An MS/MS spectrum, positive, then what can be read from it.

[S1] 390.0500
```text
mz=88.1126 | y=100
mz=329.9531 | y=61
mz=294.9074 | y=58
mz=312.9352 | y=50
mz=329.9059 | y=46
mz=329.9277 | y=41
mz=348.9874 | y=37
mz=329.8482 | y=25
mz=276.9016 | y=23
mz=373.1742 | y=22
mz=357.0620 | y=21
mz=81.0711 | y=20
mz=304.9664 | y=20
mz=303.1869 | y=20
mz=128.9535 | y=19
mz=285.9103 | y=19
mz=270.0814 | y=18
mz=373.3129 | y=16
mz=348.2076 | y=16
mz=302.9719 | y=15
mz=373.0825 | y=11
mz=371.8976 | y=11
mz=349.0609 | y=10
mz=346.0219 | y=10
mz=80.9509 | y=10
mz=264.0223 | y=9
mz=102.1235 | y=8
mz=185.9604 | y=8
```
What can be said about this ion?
By mass alone: 88.1126 C5H14N+, 81.0711 C6H9+. Retention 714 s.

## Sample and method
Run type: pooled QC
Project: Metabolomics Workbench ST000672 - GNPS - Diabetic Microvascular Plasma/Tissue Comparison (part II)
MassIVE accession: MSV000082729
